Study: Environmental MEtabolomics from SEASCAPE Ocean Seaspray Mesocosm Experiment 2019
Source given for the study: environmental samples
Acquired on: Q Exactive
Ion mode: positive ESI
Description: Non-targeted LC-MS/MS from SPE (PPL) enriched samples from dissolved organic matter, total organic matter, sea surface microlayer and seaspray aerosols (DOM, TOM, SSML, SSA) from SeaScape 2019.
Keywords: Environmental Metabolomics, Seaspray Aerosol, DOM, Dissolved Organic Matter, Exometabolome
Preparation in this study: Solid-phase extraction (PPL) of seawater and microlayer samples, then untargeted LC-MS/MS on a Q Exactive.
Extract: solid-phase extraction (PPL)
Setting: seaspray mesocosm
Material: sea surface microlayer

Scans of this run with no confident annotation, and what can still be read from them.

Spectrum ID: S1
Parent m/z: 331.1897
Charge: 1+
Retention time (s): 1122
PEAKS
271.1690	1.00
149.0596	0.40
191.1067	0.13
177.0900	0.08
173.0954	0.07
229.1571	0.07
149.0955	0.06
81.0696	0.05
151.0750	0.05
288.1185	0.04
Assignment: Likely formula C20H26O4 ([M+H]+, ion C20H27O4+).
Assigned peaks: 271.1690: C18H23O2+ loss of C2H4O2 | 191.1067: C12H15O2+ loss of C8H12O2 | 177.0900: C11H13O2+ loss of C9H14O2 | 173.0954: C12H13O+ loss of C8H14O3 | 151.0750: C9H11O2+ loss of C11H16O2 | 149.0955: C10H13O+ loss of C10H14O3 | 149.0596: C9H9O2+ loss of C11H18O2 | 81.0696: C6H9+

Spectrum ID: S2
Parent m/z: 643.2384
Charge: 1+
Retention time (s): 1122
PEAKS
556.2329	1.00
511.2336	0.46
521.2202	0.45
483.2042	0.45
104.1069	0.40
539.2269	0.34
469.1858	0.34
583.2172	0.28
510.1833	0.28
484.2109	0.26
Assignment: Likely formula C34H34N4O9 ([M+H]+, ion C34H35N4O9+).
Assigned peaks: 583.2172: C32H31N4O7+ loss of C2H4O2 | 556.2329: C33H34NO7+ loss of CHN3O2 | 521.2202: C33H31NO5+• | 511.2336: C30H31N4O4+ loss of C4H4O5 | 484.2109: C30H30NO5+ loss of C4H5N3O4 | 483.2042: C33H27N2O2+ loss of CH8N2O7 | 104.1069: C5H14NO+

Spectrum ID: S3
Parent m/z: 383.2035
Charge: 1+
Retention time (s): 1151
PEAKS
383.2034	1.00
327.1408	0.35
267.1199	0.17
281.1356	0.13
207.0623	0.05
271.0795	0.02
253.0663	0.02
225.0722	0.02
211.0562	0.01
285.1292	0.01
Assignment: [M+Na]+ of C18H32O7, probably Tributyl citrate, CCCCOC(=O)CC(O)(CC(=O)OCCCC)C(=O)OCCCC. Class: Carboxylic acids and derivatives.
Assigned peaks: 383.2034: precursor | 327.1408: C14H24NaO7+ loss of C4H8 | 281.1356: C13H22NaO5+ loss of C5H10O2 | 267.1199: C12H20NaO5+ loss of C6H12O2 | 225.0722: C9H14NaO5+ loss of C9H18O2 | 207.0623: C9H12NaO4+ loss of C9H20O3
Chance of each structure for C18H32O7 [M+Na]+: Tributyl citrate, CCCCOC(=O)CC(O)(CC(=O)OCCCC)C(=O)OCCCC (88%) | tris(2-methylpropyl) 2-hydroxypropane-1,2,3-tricarboxylate, CC(C)COC(=O)CC(O)(CC(=O)OCC(C)C)C(=O)OCC(C)C (6%) | not listed (6%)

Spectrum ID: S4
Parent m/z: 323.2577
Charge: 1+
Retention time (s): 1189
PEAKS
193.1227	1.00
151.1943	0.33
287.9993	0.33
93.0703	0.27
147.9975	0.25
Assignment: Ion formula probably C20H35O3+.
Assigned peaks: 193.1227: C12H17O2+ loss of C8H18O | 93.0703: C7H9+

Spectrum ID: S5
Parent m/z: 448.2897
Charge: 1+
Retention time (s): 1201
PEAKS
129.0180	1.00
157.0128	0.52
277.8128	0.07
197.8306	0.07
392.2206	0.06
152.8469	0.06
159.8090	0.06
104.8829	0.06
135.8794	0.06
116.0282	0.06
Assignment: Ion formula probably C22H42NO8+.
Assigned peaks: 157.0128: C6H5O5+ | 129.0180: C5H5O4+
Chance of each structure for C22H38O8 [M+NH4]+: 2-(2-hexadecanoyloxy-2-oxoethyl)-2-hydroxybutanedioic acid, CCCCCCCCCCCCCCCC(=O)OC(=O)CC(O)(CC(=O)O)C(=O)O (20%) | 2-(2-acetyloxy-2-oxoethyl)-2-tetradecoxybutanedioic acid, CCCCCCCCCCCCCCOC(CC(=O)O)(CC(=O)OC(C)=O)C(=O)O (7%) | not listed (73%)

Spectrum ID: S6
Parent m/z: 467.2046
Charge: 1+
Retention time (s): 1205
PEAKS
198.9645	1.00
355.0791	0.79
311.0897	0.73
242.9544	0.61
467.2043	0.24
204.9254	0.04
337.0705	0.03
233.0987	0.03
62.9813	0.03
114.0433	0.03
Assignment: Candidate ion formulas, none certain: C19H35N2O9S+ (score 0.50, explains 73%).

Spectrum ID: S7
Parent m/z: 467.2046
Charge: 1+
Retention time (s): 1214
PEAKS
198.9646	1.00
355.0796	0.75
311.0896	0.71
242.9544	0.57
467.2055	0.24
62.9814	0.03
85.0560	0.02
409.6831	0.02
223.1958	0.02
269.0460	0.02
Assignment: Candidate ion formulas, none certain: C19H35N2O9S+ (score 0.52, explains 74%). Assuming C19H35N2O9S+: assigned ions: 355.0796 C11H19N2O9S+, 311.0896 C10H19N2O7S+, 242.9544 C3H3N2O9S+, 198.9646 C2H3N2O7S+.

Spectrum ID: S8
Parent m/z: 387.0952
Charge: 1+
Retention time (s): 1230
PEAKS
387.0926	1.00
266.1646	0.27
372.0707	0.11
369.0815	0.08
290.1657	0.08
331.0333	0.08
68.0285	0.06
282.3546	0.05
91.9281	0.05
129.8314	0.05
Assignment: Ion formula probably C21H24BrO2+. This scan alone may not settle the call.

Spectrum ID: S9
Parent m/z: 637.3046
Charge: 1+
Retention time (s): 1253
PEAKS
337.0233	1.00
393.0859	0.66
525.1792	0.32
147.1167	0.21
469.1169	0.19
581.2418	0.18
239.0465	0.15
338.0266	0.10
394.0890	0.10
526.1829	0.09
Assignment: Likely formula C33H50O8P2 ([M+H]+, ion C33H51O8P2+). Class: Organic phosphoric acids and derivatives.
Assigned peaks: 581.2418: C29H43O8P2+ loss of C4H8 | 525.1792: C25H35O8P2+ loss of C8H16 | 469.1169: C21H27O8P2+ loss of C12H24 | 393.0859: C15H23O8P2+ | 337.0233: C11H15O8P2+ | 239.0465: C11H12O4P+ | 147.1167: C11H15+
Chance of each structure for C33H50O8P2 [M+H]+: CC(C)(C)c1ccc(OP2(=O)OCC3(CO2)COP(=O)(Oc2ccc(C(C)(C)C)cc2C(C)(C)C)OC3)c(C(C)(C)C)c1 (48%) | not listed (52%)

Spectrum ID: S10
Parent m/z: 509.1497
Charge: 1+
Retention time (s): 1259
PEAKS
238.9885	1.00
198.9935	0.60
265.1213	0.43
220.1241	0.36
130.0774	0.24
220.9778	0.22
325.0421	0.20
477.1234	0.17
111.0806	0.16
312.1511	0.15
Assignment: Likely calcium adduct ion: CaC15H32N3O12Na+.

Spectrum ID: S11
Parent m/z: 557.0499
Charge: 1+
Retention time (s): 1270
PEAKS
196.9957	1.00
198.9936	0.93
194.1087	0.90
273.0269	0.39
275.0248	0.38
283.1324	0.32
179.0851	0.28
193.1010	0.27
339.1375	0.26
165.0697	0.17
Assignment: No confident match or formula.

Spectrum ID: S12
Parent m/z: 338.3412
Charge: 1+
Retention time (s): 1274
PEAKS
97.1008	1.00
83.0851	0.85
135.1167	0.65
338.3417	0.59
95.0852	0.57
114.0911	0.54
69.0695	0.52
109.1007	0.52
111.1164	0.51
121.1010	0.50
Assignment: Likely formula C22H43NO ([M+H]+, ion C22H44NO+). Class: Fatty Acyls.
Assigned peaks: 338.3417: precursor | 135.1167: C10H15+ | 121.1010: C9H13+ | 114.0911: C6H12NO+ | 111.1164: C8H15+ | 109.1007: C8H13+ | 97.1008: C7H13+ | 95.0852: C7H11+ | 83.0851: C6H11+ | 69.0695: C5H9+

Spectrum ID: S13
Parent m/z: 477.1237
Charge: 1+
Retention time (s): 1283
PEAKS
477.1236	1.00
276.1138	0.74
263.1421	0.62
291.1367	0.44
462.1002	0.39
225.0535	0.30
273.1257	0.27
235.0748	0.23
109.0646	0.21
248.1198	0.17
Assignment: Small ions: 109.0646 C7H9O+. Candidate ion formulas, none certain: C30H22O4P+ (score 0.20, explains 93%).

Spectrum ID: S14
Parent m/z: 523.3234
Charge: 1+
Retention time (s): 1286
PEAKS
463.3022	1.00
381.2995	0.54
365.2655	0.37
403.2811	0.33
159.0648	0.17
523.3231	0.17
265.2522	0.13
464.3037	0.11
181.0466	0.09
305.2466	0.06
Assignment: Likely formula C27H48O8 ([M+Na]+, ion C27H48NaO8+).
Assigned peaks: 523.3231: precursor | 463.3022: C25H44NaO6+ loss of C2H4O2 | 403.2811: C23H40NaO4+ loss of C4H8O4 | 381.2995: C23H41O4+ loss of C4H7NaO4 | 365.2655: C20H38NaO4+ loss of C7H10O4 | 305.2466: C20H33O2+ | 265.2522: C18H33O+ | 181.0466: C7H10NaO4+ | 159.0648: C7H11O4+
Chance of each structure for C27H48O8 [M+Na]+: 2,3-diacetyloxypropyl 12-acetyloxyoctadecanoate, CCCCCCC(CCCCCCCCCCC(=O)OCC(COC(C)=O)OC(C)=O)OC(C)=O (30%) | 1,3-diacetyloxypropan-2-yl 12-acetyloxyoctadecanoate, CCCCCCC(CCCCCCCCCCC(=O)OC(COC(C)=O)COC(C)=O)OC(C)=O (13%) | CCCCCCCC(CCCCCCCCCC(=O)OCC(COC(C)=O)OC(C)=O)OC(C)=O (10%) | 2,3-diacetyloxypropyl 10-acetyloxyoctadecanoate, CCCCCCCCC(CCCCCCCCC(=O)OCC(COC(C)=O)OC(C)=O)OC(C)=O (5%) | 2,3-diacetyloxypropyl 3-acetyloxyoctadecanoate, CCCCCCCCCCCCCCCC(CC(=O)OCC(COC(C)=O)OC(C)=O)OC(C)=O (4%) | not listed (38%)

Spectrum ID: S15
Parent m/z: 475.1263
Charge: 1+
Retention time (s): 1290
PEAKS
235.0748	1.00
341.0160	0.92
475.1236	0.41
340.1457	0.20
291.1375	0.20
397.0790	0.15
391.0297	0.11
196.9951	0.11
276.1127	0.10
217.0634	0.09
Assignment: Ion formula probably C28H28BrO2+.
Assigned peaks: 475.1236: precursor | 397.0790: C22H22BrO2+ loss of C6H6 | 341.0160: C18H14BrO2+ loss of C10H14 | 340.1457: C24H20O2+• | 291.1375: C20H19O2+ loss of C8H9Br | 235.0748: C16H11O2+ | 217.0634: C16H9O+ | 196.9951: C9H10Br+

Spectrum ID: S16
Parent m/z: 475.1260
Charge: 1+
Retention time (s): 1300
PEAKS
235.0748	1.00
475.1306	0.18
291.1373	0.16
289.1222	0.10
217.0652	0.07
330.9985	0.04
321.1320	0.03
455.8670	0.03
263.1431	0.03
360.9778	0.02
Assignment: Candidate ion formulas, none certain: C23H24ClN2O7+ (score 0.10, explains 69%).

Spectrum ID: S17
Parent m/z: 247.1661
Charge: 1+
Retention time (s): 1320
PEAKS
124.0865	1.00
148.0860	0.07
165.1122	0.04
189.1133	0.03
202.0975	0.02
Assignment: Ion formula probably C12H19N6+.
Assigned peaks: 148.0860: C8H10N3+ loss of C4H9N3 | 124.0865: C6H10N3+ loss of C6H9N3

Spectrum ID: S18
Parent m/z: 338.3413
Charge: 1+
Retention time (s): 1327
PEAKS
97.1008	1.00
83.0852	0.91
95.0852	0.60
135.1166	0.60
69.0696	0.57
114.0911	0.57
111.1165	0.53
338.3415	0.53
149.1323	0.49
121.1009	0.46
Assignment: Likely formula C22H43NO ([M+H]+, ion C22H44NO+). Class: Fatty Acyls.
Assigned peaks: 338.3415: precursor | 149.1323: C11H17+ loss of C11H27NO | 135.1166: C10H15+ | 121.1009: C9H13+ | 114.0911: C6H12NO+ | 111.1165: C8H15+ | 97.1008: C7H13+ | 95.0852: C7H11+ | 83.0852: C6H11+ | 69.0696: C5H9+

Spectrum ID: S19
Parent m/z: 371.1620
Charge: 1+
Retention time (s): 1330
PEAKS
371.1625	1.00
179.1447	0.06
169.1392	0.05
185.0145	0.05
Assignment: Likely siloxane background ion. This scan alone may not settle the call.

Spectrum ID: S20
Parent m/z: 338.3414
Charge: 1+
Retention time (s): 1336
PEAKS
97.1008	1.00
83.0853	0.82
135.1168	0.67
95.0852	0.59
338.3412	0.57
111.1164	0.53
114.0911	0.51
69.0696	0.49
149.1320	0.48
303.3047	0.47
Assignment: Likely formula C22H43NO ([M+H]+, ion C22H44NO+). Class: Fatty Acyls.
Assigned peaks: 338.3412: precursor | 303.3047: C22H39+ loss of H2O + NH3 | 149.1320: C11H17+ loss of C11H27NO | 135.1168: C10H15+ | 114.0911: C6H12NO+ | 111.1164: C8H15+ | 97.1008: C7H13+ | 95.0852: C7H11+ | 83.0853: C6H11+ | 69.0696: C5H9+

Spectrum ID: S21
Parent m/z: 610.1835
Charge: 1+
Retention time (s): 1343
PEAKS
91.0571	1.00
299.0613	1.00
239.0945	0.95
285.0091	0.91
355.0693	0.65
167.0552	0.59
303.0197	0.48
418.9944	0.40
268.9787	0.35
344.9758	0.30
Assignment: Likely siloxane background ion.

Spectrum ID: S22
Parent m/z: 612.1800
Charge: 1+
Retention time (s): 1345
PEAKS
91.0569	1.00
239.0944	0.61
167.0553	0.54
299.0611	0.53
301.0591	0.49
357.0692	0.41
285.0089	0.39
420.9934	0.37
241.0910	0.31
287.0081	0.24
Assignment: No annotation.

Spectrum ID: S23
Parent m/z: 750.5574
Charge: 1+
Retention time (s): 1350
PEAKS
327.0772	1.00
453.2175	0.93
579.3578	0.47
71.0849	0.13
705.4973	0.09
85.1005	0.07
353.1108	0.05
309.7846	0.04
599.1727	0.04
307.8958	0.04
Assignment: Small ions: 85.1005 C6H13+, 71.0849 C5H11+.

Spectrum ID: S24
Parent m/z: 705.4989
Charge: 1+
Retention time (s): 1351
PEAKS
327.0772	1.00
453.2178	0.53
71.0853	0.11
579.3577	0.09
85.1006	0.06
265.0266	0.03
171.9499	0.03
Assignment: Ion formula probably C45H70O4P+. Class: Organic phosphoric acids and derivatives.
Assigned peaks: 579.3577: C36H52O4P+ loss of C9H18 | 453.2178: C27H34O4P+ | 327.0772: C18H16O4P+ | 85.1006: C6H13+ | 71.0853: C5H11+
Chance of each structure for C45H69O4P [M+H]+: tris(2-nonylphenyl) phosphate, CCCCCCCCCc1ccccc1OP(=O)(Oc1ccccc1CCCCCCCCC)Oc1ccccc1CCCCCCCCC (9%) | tris[2-(7-methyloctyl)phenyl] phosphate, CC(C)CCCCCCc1ccccc1OP(=O)(Oc1ccccc1CCCCCCC(C)C)Oc1ccccc1CCCCCCC(C)C (7%) | tris(4-nonylphenyl) phosphate, CCCCCCCCCc1ccc(OP(=O)(Oc2ccc(CCCCCCCCC)cc2)Oc2ccc(CCCCCCCCC)cc2)cc1 (7%) | CCCCCCC(C)(C)c1ccc(OP(=O)(Oc2ccc(C(C)(C)CCCCCC)cc2)Oc2ccc(C(C)(C)CCCCCC)cc2)cc1 (in silico) (4%) | not listed (73%)

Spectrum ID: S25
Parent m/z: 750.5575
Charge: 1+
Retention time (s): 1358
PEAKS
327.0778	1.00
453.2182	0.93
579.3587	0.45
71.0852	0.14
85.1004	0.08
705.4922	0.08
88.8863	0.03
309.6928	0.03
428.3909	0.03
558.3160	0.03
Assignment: Small ions: 85.1004 C6H13+, 71.0852 C5H11+. Candidate ion formulas, none certain: C47H77NO4P+ (score 0.23, explains 76%).

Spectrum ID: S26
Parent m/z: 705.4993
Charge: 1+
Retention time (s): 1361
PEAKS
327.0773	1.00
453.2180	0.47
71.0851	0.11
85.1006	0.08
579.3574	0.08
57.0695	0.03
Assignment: Ion formula probably C45H70O4P+. Class: Organic phosphoric acids and derivatives.
Assigned peaks: 579.3574: C36H52O4P+ loss of C9H18 | 453.2180: C27H34O4P+ | 327.0773: C18H16O4P+ | 85.1006: C6H13+ | 71.0851: C5H11+
Chance of each structure for C45H69O4P [M+H]+: tris(2-nonylphenyl) phosphate, CCCCCCCCCc1ccccc1OP(=O)(Oc1ccccc1CCCCCCCCC)Oc1ccccc1CCCCCCCCC (9%) | tris[2-(7-methyloctyl)phenyl] phosphate, CC(C)CCCCCCc1ccccc1OP(=O)(Oc1ccccc1CCCCCCC(C)C)Oc1ccccc1CCCCCCC(C)C (7%) | tris(4-nonylphenyl) phosphate, CCCCCCCCCc1ccc(OP(=O)(Oc2ccc(CCCCCCCCC)cc2)Oc2ccc(CCCCCCCCC)cc2)cc1 (7%) | CCCCCCC(C)(C)c1ccc(OP(=O)(Oc2ccc(C(C)(C)CCCCCC)cc2)Oc2ccc(C(C)(C)CCCCCC)cc2)cc1 (in silico) (4%) | not listed (73%)

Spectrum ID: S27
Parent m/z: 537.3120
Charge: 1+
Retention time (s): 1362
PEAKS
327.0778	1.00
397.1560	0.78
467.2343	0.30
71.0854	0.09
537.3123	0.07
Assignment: Likely formula C33H45O4P ([M+H]+, ion C33H46O4P+).
Assigned peaks: 537.3123: precursor | 467.2343: C28H36O4P+ loss of C5H10 | 397.1560: C23H26O4P+ loss of C10H20 | 327.0778: C18H16O4P+ | 71.0854: C5H11+
Chance of each structure for C33H45O4P [M+H]+: tris[4-(2-methylbutan-2-yl)phenyl] phosphate, CCC(C)(C)c1ccc(OP(=O)(Oc2ccc(C(C)(C)CC)cc2)Oc2ccc(C(C)(C)CC)cc2)cc1 (49%) | tris[2-(2-methylbutan-2-yl)phenyl] phosphate, CCC(C)(C)c1ccccc1OP(=O)(Oc1ccccc1C(C)(C)CC)Oc1ccccc1C(C)(C)CC (5%) | not listed (46%)

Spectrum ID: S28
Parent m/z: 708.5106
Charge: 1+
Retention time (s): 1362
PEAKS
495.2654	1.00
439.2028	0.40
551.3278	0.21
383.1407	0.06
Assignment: Candidate ion formulas, none certain: C44H71NO4P+ (score 0.16, explains 79%).

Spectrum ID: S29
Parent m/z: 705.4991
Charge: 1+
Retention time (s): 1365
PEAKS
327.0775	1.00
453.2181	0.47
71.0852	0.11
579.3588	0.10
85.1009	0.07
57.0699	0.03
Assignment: Ion formula probably C45H70O4P+. Class: Organic phosphoric acids and derivatives.
Assigned peaks: 579.3588: C36H52O4P+ loss of C9H18 | 453.2181: C27H34O4P+ | 327.0775: C18H16O4P+ | 85.1009: C6H13+ | 71.0852: C5H11+
Chance of each structure for C45H69O4P [M+H]+: tris(2-nonylphenyl) phosphate, CCCCCCCCCc1ccccc1OP(=O)(Oc1ccccc1CCCCCCCCC)Oc1ccccc1CCCCCCCCC (9%) | tris[2-(7-methyloctyl)phenyl] phosphate, CC(C)CCCCCCc1ccccc1OP(=O)(Oc1ccccc1CCCCCCC(C)C)Oc1ccccc1CCCCCCC(C)C (7%) | tris(4-nonylphenyl) phosphate, CCCCCCCCCc1ccc(OP(=O)(Oc2ccc(CCCCCCCCC)cc2)Oc2ccc(CCCCCCCCC)cc2)cc1 (7%) | CCCCCCC(C)(C)c1ccc(OP(=O)(Oc2ccc(C(C)(C)CCCCCC)cc2)Oc2ccc(C(C)(C)CCCCCC)cc2)cc1 (in silico) (4%) | not listed (73%)

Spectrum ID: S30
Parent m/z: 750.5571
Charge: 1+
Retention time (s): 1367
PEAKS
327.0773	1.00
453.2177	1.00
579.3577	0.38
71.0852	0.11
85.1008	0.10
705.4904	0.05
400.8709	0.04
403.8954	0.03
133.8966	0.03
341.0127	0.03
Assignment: Small ions: 85.1008 C6H13+, 71.0852 C5H11+.
